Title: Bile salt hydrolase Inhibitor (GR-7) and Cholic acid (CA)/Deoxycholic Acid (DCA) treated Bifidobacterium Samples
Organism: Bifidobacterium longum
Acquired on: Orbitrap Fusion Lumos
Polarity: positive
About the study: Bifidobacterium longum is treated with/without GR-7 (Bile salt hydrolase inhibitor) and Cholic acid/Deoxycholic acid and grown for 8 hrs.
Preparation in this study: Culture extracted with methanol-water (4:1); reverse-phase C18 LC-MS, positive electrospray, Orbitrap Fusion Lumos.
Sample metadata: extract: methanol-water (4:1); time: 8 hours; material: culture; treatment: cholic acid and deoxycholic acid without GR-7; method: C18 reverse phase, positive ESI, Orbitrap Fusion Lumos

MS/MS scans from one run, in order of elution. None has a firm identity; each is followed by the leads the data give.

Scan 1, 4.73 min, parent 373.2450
(69.0697,6) [C5H9+],(83.0602,6) [C4H7N2+],(84.0442,8) [C4H6NO+],(84.0806,5) [C5H10N+],(86.0963,100) [C5H12N+],(131.1178,18) [C6H15N2O+],(132.1018,4) [C6H14NO2+],(147.1127,5) [C6H15N2O2+],(166.0861,5) [C9H12NO2+],(196.1445,3),(197.1285,7) [C10H17N2O2+],(199.1807,5) [C11H23N2O+],(208.0968,6),(225.1234,14) [C11H17N2O3+],(242.1500,69) [C11H20N3O3+],(243.1340,12) [C11H19N2O4+],(260.1607,11) [C11H22N3O4+],(373.2448,4) [C17H33N4O5+ precursor]
-> [M+H]+ of C17H32N4O5; a weak lead is Gln-Leu-Ile, CCC(C)C(NC(=O)C(CC(C)C)NC(=O)C(N)CCC(N)=O)C(=O)O or something close to it. Confidence 0.51.

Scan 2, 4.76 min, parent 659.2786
(125.0711,10) [C6H9N2O+],(130.0653,10) [C9H8N+],(147.0766,12) [C5H11N2O3+],(159.0919,44) [C10H11N2+],(170.0603,10) [C11H8NO+],(256.1449,10) [C15H18N3O+],(284.1397,11) [C16H18N3O2+],(294.1241,19) [C17H16N3O2+],(381.1562,13) [C20H21N4O4+],(398.1829,27),(399.1668,12) [C20H23N4O5+],(431.1566,12) [C20H23N4O7+],(448.1830,16) [C20H26N5O7+],(513.2097,25) [C24H29N6O7+],(545.2363,21),(641.2679,12) [C29H37N8O9+ loss of H2O],(642.2521,9) [C29H36N7O10+ loss of NH3],(659.2782,100) [C29H39N8O10+ precursor]
-> [M+H]+ of C29H38N8O10; probably NC(=O)CCC(NC(=O)C(CC(=O)O)NC(=O)C(Cc1c[nH]c2ccccc12)NC(=O)C1CCCN1C(=O)C(N)CC(N)=O)C(=O)O or a near isomer. Likely class: Polypeptides. Confidence 0.72.
Ranked candidates for C29H38N8O10 [M+H]+: 0.72 NC(=O)CCC(NC(=O)C(CC(=O)O)NC(=O)C(Cc1c[nH]c2ccccc12)NC(=O)C1CCCN1C(=O)C(N)CC(N)=O)C(=O)O | 0.28 something else

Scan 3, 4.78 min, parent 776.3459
(136.0758,26) [C8H10NO+],(197.1287,29) [C10H17N2O2+],(203.1029,100),(204.1063,40),(205.1075,14),(225.1236,19) [C11H17N2O3+],(340.1509,41),(341.1541,42) [C24H21O2+],(342.1563,25) [C17H20N5O3+],(384.1964,14),(411.1883,61) [C20H29NO8+•],(412.1913,74),(413.1935,61) [C20H25N6O4+],(454.2305,14),(547.2595,15) [C23H39N4O11+],(548.2623,24),(575.2548,19) [C24H39N4O12+],(576.2578,43)
-> Likely formula C35H49N7O13 ([M+H]+, ion C35H50N7O13+). Confidence 0.89.

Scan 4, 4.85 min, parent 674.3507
(130.0500,7) [C5H8NO3+],(136.0759,3),(143.1181,3),(147.0766,17) [C5H11N2O3+],(227.1029,5),(233.1287,13) [C13H17N2O2+],(244.1294,100),(261.1237,8) [C14H17N2O3+],(268.1658,4),(407.1933,4),(431.2296,3),(504.2459,54),(674.3513,9) [C32H48N7O9+ precursor]
-> [M+H]+ of C32H47N7O9; a weak lead is CC(N)C(=O)NC(C(=O)N1CCCC1C(=O)NC(Cc1ccc(O)cc1)C(=O)N1CCCC1C(=O)NC(CCC(N)=O)C(=O)O)C(C)C or something close to it. Confidence 0.52.
Ranked candidates for C32H47N7O9 [M+H]+: 0.52 CC(N)C(=O)NC(C(=O)N1CCCC1C(=O)NC(Cc1ccc(O)cc1)C(=O)N1CCCC1C(=O)NC(CCC(N)=O)C(=O)O)C(C)C | 0.48 something else

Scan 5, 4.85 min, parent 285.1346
(81.0447,4) [C4H5N2+],(82.0526,11),(83.0604,10) [C4H7N2+],(93.0448,6) [C5H5N2+],(95.0604,3) [C5H7N2+],(103.0542,2),(110.0713,77) [C5H8N3+],(120.0809,27) [C8H10N+],(130.0653,3) [C9H8N+],(138.0663,2),(166.0612,13) [C7H8N3O2+],(212.1184,25) [C13H14N3+ loss of C2H3NO2],(224.1184,2),(240.1134,2),(257.1400,15) [C14H17N4O+ loss of CO],(268.1083,8) [C15H14N3O2+ loss of NH3],(285.1349,100) [C15H17N4O2+ precursor]
-> [M+H]+ of C15H16N4O2; probably CYCLO(-HIS-PHE), O=C1NC(Cc2cnc[nH]2)C(=O)NC1Cc1ccccc1 or a near isomer. Likely class: Carboxylic acids and derivatives. Confidence 0.71.
Ranked candidates: 0.71 CYCLO(-HIS-PHE), O=C1NC(Cc2cnc[nH]2)C(=O)NC1Cc1ccccc1 as [M+H]+ | 0.09 Phe-his, NC(Cc1ccccc1)C(=O)NC(Cc1cnc[nH]1)C(=O)O as [M+H-H2O]+ | 0.20 something else

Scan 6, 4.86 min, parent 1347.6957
(130.0500,5) [C5H8NO3+],(147.0766,11) [C5H11N2O3+],(227.1030,4),(233.1288,8) [C13H17N2O2+],(244.1295,81),(261.1238,6) [C14H17N2O3+],(268.1659,3),(407.1933,4),(431.2295,3),(504.2459,76),(674.3512,100)
-> Ion formula probably C64H95N14O18+. Confidence 0.88.

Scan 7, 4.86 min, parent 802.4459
(129.1023,9) [C6H13N2O+],(130.0499,7) [C5H8NO3+],(147.0764,20) [C5H11N2O3+],(181.1337,5) [C10H17N2O+],(233.1287,11) [C13H17N2O2+],(244.1294,100),(245.1326,48),(246.1345,19),(261.1237,8) [C14H17N2O3+],(281.1975,7) [C14H25N4O2+],(282.2008,7),(299.2081,6) [C14H27N4O3+],(300.2110,5),(504.2462,9),(505.2493,18) [C21H37N4O10+],(506.2518,21),(560.3284,11),(561.3311,14)
-> [M+H]+ of C38H59N9O10; a weak lead is CC(NC(=O)C(N)CCCCN)C(=O)NC(C(=O)N1CCCC1C(=O)NC(Cc1ccc(O)cc1)C(=O)N1CCCC1C(=O)NC(CCC(N)=O)C(=O)O)C(C)C or something close to it. Likely class: Carboxylic acids and derivatives. Confidence 0.50.
Ranked candidates for C38H59N9O10 [M+H]+: 0.18 CC(NC(=O)C(N)CCCCN)C(=O)NC(C(=O)N1CCCC1C(=O)NC(Cc1ccc(O)cc1)C(=O)N1CCCC1C(=O)NC(CCC(N)=O)C(=O)O)C(C)C | 0.82 something else

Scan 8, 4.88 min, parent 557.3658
(84.0808,33) [C5H10N+],(86.0964,10) [C5H12N+],(116.0706,11) [C5H10NO2+],(129.1023,51) [C6H13N2O+],(185.1651,7) [C10H21N2O+],(210.1603,8) [C11H20N3O+],(230.1501,34) [C10H20N3O3+],(245.1134,11),(246.1168,7),(256.1658,13) [C12H22N3O3+],(311.2080,17) [C15H27N4O3+],(329.2186,40) [C15H29N4O4+],(341.2550,14) [C17H33N4O3+],(343.2343,6) [C16H31N4O4+],(369.2502,29) [C18H33N4O4+],(414.3081,11),(442.3030,100),(557.3666,99) [C26H49N6O7+ precursor]
-> [M+H]+ of C26H48N6O7; a weak lead is CCC(C)C(NC(=O)C(NC(=O)C(CCCCN)NC(=O)C(N)C(C)O)C(C)C)C(=O)N1CCCC1C(=O)O or something close to it. Confidence 0.51.
Ranked candidates for C26H48N6O7 [M+H]+: 0.14 CCC(C)C(NC(=O)C(NC(=O)C(CCCCN)NC(=O)C(N)C(C)O)C(C)C)C(=O)N1CCCC1C(=O)O | 0.86 something else

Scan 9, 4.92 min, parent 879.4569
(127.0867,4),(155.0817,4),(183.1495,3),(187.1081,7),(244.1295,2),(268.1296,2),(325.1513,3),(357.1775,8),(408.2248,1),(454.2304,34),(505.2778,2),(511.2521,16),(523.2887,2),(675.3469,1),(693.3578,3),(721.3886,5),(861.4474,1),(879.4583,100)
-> Small ions: 155.0817 C7H11N2O2+, 127.0867 C6H11N2O+.

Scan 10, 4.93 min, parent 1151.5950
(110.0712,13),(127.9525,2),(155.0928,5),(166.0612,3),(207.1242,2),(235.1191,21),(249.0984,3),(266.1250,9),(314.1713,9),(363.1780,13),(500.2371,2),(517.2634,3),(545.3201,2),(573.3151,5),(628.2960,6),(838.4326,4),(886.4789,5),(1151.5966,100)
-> Small ions: 155.0928 C6H11N4O+, 110.0712 C5H8N3+.

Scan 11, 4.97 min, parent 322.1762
(72.0806,48) [C4H10N+],(103.0541,2),(120.0807,100) [C8H10N+],(219.1493,41) [C13H19N2O+],(223.1079,26) [C11H15N2O3+ loss of C5H9NO],(247.1443,9) [C14H19N2O2+ loss of C2H5NO2]
-> [M+H]+ of C16H23N3O4; probably Val-Phe-Gly, CC(C)C(N)C(=O)NC(Cc1ccccc1)C(=O)NCC(=O)O or a near isomer. Confidence 0.73.
Ranked candidates for C16H23N3O4 [M+H]+: 0.73 Val-Phe-Gly, CC(C)C(N)C(=O)NC(Cc1ccccc1)C(=O)NCC(=O)O | 0.27 something else

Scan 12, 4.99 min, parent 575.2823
(98.0601,2) [C5H8NO+],(115.0866,3) [C5H11N2O+],(120.0809,16) [C8H10N+],(126.0551,2) [C6H8NO2+],(216.0980,4) [C8H14N3O4+],(217.0821,3),(217.1338,19) [C13H17N2O+],(226.1188,9) [C10H16N3O3+],(234.1086,2) [C8H16N3O5+],(245.1286,16) [C14H17N2O2+],(323.1718,2) [C15H23N4O4+],(331.1616,23) [C13H23N4O6+],(428.2144,26) [C18H30N5O7+],(461.2375,5),(470.2401,4) [C24H32N5O5+],(486.2692,15) [C25H36N5O5+ loss of C2H3NO3],(558.2542,13) [C27H36N5O8+ loss of NH3],(575.2818,100) [C27H39N6O8+ precursor]
-> [M+H]+ of C27H38N6O8; probably NC(=O)CCC(NC(=O)C1CCCN1C(=O)C1CCCN1C(=O)C(N)Cc1ccccc1)C(=O)NC(CO)C(=O)O or a near isomer. Likely class: Polypeptides. Confidence 0.76.
Ranked candidates for C27H38N6O8 [M+H]+: 0.76 NC(=O)CCC(NC(=O)C1CCCN1C(=O)C1CCCN1C(=O)C(N)Cc1ccccc1)C(=O)NC(CO)C(=O)O | 0.24 something else

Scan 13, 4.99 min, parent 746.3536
(84.0808,3) [C5H10N+],(129.1024,4) [C6H13N2O+],(147.1130,3) [C6H15N2O2+],(167.0818,3) [C8H11N2O2+],(195.0767,3) [C9H11N2O3+],(217.1339,22) [C13H17N2O+],(226.1553,8) [C11H20N3O2+],(244.1659,29) [C11H22N3O3+],(245.1289,2) [C14H17N2O2+],(259.0751,5),(292.1296,4),(356.1282,3),(391.2349,2),(411.2035,3),(475.2018,2),(488.2876,5),(682.3570,30),(746.3550,100) [C35H52N7O9S+ precursor]
-> Likely formula C35H51N7O9S ([M+H]+, ion C35H52N7O9S+). Likely class: Polypeptides. Confidence 0.95.
Ranked candidates for C35H51N7O9S [M+H]+: 0.21 CS(=O)CCC(NC(=O)C1CCC(=O)N1)C(=O)N1CCCC1C(=O)NC(Cc1ccccc1)C(=O)N1CCCC1C(=O)NC(CCCCN)C(=O)O (in silico) | 0.79 something else

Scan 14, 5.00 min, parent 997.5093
(110.0713,6) [C5H8N3+],(155.0928,2) [C6H11N4O+],(163.0867,2) [C9H11N2O+],(181.0974,3) [C9H13N2O2+],(191.0817,7) [C10H11N2O2+],(217.1184,2),(266.1250,4) [C11H16N5O3+],(314.1713,8),(346.1514,8),(363.1780,10),(446.2150,5) [C20H28N7O5+],(474.2101,27) [C21H28N7O6+],(524.3081,2),(571.2629,4),(639.3253,2),(656.3517,5),(684.3467,26),(997.5101,100) [C46H69N12O13+ precursor]
-> Likely formula C46H68N12O13 ([M+H]+, ion C46H69N12O13+). Confidence 0.71.
Ranked candidates for C46H68N12O13 [M+H]+: 0.08 CC(C)CC(NC(=O)C1CCCN1C(=O)C(CCC(N)=O)NC(=O)C(Cc1cnc[nH]1)NC(=O)C1CCCN1C(=O)C1CCC(=O)N1)C(=O)N1CCCC1C(=O)N1CCCC1C(=O)NC(C(=O)O)C(C)O (in silico) | 0.03 CCC(C)C(NC(=O)C1CCCN1C(=O)C(CCC(N)=O)NC(=O)C(Cc1cnc[nH]1)NC(=O)C1CCCN1C(=O)C1CCC(=O)N1)C(=O)N1CCCC1C(=O)N1CCCC1C(=O)NC(C(=O)O)C(C)O (in silico) | 0.89 something else

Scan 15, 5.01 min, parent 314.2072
(69.0699,8) [C5H9+],(70.0652,15) [C4H8N+],(72.0808,6) [C4H10N+],(86.0965,18) [C5H12N+],(98.0965,16) [C6H12N+],(112.1122,24) [C7H14N+],(141.1388,7) [C8H17N2+],(155.1181,52) [C8H15N2O+],(169.1338,25) [C9H17N2O+],(183.1130,2),(197.1287,34) [C10H17N2O2+],(201.1236,100) [C9H17N2O3+],(215.1393,2),(217.1185,12) [C9H17N2O4+ loss of C6H11N],(314.2079,8) [C15H28N3O4+ precursor]
-> Likely formula C15H27N3O4 ([M+H]+, ion C15H28N3O4+). Confidence 0.77.
